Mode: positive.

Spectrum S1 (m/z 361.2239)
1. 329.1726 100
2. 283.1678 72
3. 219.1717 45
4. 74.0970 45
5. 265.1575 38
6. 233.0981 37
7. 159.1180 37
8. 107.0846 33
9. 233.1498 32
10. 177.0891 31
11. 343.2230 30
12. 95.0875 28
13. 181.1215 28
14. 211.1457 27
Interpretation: Fragments with one fitting formula: 107.0846 C8H11+, 74.0970 C4H12N+.

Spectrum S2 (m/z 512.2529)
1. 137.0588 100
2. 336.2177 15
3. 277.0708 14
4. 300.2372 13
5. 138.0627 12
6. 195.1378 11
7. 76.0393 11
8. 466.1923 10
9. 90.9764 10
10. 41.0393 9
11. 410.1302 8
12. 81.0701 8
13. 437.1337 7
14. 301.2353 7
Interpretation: Fragments with one fitting formula: 81.0701 C6H9+, 76.0393 C2H6NO2+, 41.0393 C3H5+.

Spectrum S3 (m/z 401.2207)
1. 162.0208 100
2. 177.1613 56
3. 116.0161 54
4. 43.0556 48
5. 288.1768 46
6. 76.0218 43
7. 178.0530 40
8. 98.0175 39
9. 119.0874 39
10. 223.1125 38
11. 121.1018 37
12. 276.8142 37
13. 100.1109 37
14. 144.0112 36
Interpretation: Fragments with one fitting formula: 121.1018 C9H13+.

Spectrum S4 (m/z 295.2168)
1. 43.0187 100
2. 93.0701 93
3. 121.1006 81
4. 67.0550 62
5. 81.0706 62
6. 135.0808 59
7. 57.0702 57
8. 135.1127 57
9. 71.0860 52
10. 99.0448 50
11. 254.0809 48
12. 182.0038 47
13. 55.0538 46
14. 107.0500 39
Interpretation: Fragments with one fitting formula: 135.1127 C5H15N2O2+, 121.1006 C9H13+, 93.0701 C7H9+, 81.0706 C6H9+, 71.0860 C5H11+, 67.0550 C5H7+, 57.0702 C4H9+, 55.0538 C4H7+.

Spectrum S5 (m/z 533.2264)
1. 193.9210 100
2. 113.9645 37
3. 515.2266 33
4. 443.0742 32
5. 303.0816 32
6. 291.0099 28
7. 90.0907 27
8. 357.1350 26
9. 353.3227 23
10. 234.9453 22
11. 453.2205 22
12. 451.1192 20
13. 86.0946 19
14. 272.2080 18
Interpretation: Fragments with one fitting formula: 90.0907 C4H12NO+.

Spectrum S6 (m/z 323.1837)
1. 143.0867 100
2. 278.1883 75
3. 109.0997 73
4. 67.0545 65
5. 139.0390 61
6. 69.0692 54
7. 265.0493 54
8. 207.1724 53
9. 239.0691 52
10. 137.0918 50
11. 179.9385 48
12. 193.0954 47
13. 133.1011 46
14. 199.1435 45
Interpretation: Fragments with one fitting formula: 139.0390 C7H7O3+, 133.1011 C10H13+, 69.0692 C5H9+, 67.0545 C5H7+.

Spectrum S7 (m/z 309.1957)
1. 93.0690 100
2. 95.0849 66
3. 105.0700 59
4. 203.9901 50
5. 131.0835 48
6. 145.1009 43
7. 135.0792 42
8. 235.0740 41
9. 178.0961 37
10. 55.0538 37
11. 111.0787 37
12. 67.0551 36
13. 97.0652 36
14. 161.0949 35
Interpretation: Tentative formulas, best first: C20H25N2O+ (38% of fragment height). The first would be C20H24N2O as [M+H]+. Assuming C20H25N2O+: fragments: 145.1009 C11H13+, 105.0700 C8H9+, 97.0652 C6H9O+, 95.0849 C7H11+, 93.0690 C7H9+, 67.0551 C5H7+, 55.0538 C4H7+.

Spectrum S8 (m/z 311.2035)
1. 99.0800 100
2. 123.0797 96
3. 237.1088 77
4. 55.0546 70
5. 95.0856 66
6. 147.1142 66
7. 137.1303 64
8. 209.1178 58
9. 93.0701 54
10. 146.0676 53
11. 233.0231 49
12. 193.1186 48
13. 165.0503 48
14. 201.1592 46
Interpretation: Fragments with one fitting formula: 95.0856 C7H11+, 93.0701 C7H9+, 55.0546 C4H7+.

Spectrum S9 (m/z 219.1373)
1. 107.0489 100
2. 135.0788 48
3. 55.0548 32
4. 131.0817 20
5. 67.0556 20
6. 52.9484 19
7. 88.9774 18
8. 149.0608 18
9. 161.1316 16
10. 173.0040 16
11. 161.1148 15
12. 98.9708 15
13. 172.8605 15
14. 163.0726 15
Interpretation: Composition C14H19O2+; not identified further.

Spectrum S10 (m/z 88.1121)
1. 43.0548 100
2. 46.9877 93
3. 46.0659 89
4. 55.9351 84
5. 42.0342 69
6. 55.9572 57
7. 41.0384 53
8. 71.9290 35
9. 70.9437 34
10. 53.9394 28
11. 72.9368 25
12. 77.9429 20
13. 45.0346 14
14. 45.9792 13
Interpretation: Ion C5H14N+, likely [M+H]+ of C5H13N; structure open. Some main peaks are unassigned, so the spectrum may be mixed.

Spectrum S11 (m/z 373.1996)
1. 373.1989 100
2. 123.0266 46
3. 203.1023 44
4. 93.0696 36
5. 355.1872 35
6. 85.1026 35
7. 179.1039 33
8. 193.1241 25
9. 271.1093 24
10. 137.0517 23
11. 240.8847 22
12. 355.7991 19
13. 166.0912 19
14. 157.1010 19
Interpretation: Ion formula probably C22H29O5+. Some main peaks are unassigned, so the spectrum may be mixed.

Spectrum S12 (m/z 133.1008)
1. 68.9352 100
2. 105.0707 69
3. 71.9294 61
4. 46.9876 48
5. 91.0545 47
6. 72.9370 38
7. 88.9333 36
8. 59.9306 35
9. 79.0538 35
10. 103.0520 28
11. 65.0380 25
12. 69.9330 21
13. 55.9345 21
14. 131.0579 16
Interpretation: Composition C10H13+; not identified further. Some main peaks are unassigned, so the spectrum may be mixed.

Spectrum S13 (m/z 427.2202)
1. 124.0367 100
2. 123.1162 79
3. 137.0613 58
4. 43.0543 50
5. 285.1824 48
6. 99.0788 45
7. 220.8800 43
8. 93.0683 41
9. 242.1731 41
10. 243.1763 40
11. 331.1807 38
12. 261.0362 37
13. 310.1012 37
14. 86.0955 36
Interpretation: Fragments with one fitting formula: 123.1162 C9H15+, 43.0543 C3H7+.

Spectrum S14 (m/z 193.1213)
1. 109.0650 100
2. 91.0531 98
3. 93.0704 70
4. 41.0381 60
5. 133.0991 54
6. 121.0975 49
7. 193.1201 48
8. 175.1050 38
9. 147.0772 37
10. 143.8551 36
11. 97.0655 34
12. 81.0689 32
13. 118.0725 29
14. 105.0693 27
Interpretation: Composition C12H17O2+; not identified further.

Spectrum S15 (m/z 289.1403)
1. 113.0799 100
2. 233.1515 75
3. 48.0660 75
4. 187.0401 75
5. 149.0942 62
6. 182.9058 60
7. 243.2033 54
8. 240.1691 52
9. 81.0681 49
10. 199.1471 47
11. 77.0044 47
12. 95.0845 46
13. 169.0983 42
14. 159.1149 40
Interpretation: Ion formula probably C15H22NaO4+.

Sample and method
Species: Homo sapiens
Acquired on: 6545 Q-TOF LC/MS
Study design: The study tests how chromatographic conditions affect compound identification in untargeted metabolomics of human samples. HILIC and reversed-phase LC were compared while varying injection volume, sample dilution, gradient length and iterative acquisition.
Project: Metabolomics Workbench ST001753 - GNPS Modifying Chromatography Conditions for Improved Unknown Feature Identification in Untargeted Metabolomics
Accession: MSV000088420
